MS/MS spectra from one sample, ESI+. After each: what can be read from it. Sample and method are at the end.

{"spectrum_id": "S1", "prec_mz": 205.1213, "mzs": [55.0538, 56.9643, 67.0536, 79.0534, 81.0692, 84.9589, 91.0534, 93.0691, 95.0848, 98.9745, 102.9694, 105.0695, 107.0482, 107.0846, 110.9743, 116.9849, 117.0688, 119.0847, 121.1005, 128.9848, 131.0846, 145.1003, 146.9957, 159.1157, 163.0744, 177.0060, 192.9627, 205.1203], "intensities": [18, 31, 15, 22, 13, 100, 31, 31, 11, 44, 14, 14, 49, 19, 16, 19, 41, 17, 19, 20, 17, 14, 13, 34, 39, 12, 16, 11], "assignment": ["C4H7+", "", "C5H7+", "C6H7+", "C6H9+", "", "C7H7+", "C7H9+", "C7H11+", "", "", "C8H9+", "C7H7O+ loss of C6H10O", "C8H11+ loss of C5H6O2", "", "", "C9H9+ loss of C4H8O2", "C9H11+ loss of C4H6O2", "C9H13+ loss of C4H4O2", "", "C10H11+ loss of C3H6O2", "C11H13+ loss of C2H4O2", "", "C12H15+ loss of CH2O2", "C10H11O2+ loss of C3H6", "", "", "precursor"]}
Call: Composition C13H17O2+; not identified further. Eluted at 20.3 min.

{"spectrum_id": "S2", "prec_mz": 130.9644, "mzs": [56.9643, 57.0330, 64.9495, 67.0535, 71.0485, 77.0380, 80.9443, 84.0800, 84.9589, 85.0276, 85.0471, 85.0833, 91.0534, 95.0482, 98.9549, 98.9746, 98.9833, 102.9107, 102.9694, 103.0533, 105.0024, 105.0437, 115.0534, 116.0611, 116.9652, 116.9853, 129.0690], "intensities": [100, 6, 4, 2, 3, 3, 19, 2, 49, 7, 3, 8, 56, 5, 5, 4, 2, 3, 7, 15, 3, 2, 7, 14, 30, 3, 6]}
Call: Losses from the precursor: CH2O2 to 84.9589, C2H2O3 to 56.9643. Eluted at 20.7 min.

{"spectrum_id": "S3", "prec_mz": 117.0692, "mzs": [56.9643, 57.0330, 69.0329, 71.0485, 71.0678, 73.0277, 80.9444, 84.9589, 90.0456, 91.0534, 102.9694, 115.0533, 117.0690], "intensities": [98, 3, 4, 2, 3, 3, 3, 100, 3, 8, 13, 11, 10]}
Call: Best ion formula, uncertain: C9H9+. The call may need more than this one scan. Much of the strong signal is not assigned to this ion. Eluted at 20.8 min.

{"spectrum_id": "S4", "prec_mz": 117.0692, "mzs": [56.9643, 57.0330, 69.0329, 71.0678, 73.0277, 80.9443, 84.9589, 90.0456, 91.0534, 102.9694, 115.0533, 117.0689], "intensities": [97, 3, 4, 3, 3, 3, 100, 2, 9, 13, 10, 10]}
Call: Composition C9H9+; not identified further. May be an in-source fragment. Much of the strong signal is not assigned to this ion. Eluted at 21.4 min.

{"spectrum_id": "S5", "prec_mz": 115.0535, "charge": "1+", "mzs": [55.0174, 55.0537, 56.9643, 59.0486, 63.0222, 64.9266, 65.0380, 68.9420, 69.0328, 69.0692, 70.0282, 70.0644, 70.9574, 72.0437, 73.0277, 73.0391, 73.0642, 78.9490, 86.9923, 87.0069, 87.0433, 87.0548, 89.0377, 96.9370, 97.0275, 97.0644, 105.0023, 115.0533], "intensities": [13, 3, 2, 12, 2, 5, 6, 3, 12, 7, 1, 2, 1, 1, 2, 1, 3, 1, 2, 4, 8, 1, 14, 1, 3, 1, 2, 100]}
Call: Small ions: 89.0377 C7H5+, 63.0222 C5H3+. Eluted at 21.9 min.

{"spectrum_id": "S6", "prec_mz": 285.2774, "charge": "1+", "mzs": [55.0537, 56.9645, 57.0328, 57.0693, 67.0536, 69.0692, 71.0848, 81.0691, 83.0846, 84.9588, 85.1004, 89.0588, 93.0695, 95.0846, 97.1003, 102.9691, 103.0743, 107.0844, 109.1004, 119.0842, 121.1000, 123.1160, 266.9981, 267.9273, 268.9767, 269.9771, 270.9561, 271.9562], "intensities": [17, 6, 13, 79, 9, 23, 45, 18, 11, 44, 17, 12, 6, 15, 4, 7, 11, 4, 8, 4, 3, 4, 7, 4, 100, 14, 29, 5], "assignment": ["C4H7+", "", "C3H5O+", "C4H9+", "C5H7+", "C5H9+", "C5H11+", "C6H9+", "C6H11+", "", "C6H13+", "", "C7H9+", "C7H11+", "", "", "C5H11O2+", "C8H11+", "C8H13+", "", "", "", "", "", "", "", "", ""]}
Call: Composition C18H37O2+; not identified further. Likely class: Fatty Acyls. Eluted at 21.9 min.

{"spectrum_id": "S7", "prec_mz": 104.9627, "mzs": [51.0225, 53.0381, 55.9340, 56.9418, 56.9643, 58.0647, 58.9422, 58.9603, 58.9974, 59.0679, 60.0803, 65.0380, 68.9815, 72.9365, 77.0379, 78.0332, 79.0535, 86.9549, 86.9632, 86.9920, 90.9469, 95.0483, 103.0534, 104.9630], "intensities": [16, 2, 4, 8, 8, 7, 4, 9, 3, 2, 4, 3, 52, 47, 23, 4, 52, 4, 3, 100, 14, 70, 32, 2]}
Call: Losses from the precursor: CH4O to 72.9365. Eluted at 21.9 min.

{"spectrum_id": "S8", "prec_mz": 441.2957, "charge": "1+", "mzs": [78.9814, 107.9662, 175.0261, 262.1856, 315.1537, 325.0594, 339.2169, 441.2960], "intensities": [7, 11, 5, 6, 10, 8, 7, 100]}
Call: Best ion formula, uncertain: C26H42NaO4+. Eluted at 21.9 min.

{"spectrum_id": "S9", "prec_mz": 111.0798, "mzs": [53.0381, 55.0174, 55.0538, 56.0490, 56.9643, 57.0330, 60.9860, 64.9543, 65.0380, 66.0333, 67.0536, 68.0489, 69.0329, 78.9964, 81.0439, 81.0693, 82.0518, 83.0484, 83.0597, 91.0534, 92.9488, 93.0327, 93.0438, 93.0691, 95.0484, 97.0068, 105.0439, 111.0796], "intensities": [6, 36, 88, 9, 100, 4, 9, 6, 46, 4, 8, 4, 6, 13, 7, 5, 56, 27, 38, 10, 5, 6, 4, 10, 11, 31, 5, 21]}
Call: Ion C7H11O+, likely [M+H]+ of C7H10O; structure open. Eluted at 21.9 min.

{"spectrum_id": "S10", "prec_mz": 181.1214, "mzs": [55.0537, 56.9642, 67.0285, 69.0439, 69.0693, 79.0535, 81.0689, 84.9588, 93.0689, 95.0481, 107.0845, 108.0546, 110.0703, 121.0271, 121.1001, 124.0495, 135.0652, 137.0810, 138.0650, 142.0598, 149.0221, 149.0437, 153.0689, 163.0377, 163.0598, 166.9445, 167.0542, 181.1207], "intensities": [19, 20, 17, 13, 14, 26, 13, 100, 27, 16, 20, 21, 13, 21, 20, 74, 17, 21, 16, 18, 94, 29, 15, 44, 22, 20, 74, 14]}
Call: Best ion formula, uncertain: C11H17O2+. The call may need more than this one scan. Much of the strong signal is not assigned to this ion. Eluted at 22.0 min.

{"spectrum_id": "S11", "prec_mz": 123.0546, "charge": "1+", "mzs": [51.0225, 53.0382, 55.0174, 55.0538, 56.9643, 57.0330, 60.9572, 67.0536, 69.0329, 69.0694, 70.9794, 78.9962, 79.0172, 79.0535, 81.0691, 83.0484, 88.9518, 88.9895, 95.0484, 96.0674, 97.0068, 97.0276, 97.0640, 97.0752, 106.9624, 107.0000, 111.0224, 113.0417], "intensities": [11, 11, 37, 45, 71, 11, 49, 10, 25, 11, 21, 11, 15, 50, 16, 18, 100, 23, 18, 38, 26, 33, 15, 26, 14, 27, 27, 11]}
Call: Composition C6H7N2O+; not identified further. A better scan would help confirm this. Much of the strong signal is not assigned to this ion. Eluted at 22.0 min.

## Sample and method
Organism or sample type: Homo sapiens
Acquired on: Orbitrap Fusion Lumos
Group: suite 2 material A
Method: C18 HSS T3, positive mode
Material: plasma (NIST RM 8231 suite)
Extract: cold ethanol protein precipitation
Study: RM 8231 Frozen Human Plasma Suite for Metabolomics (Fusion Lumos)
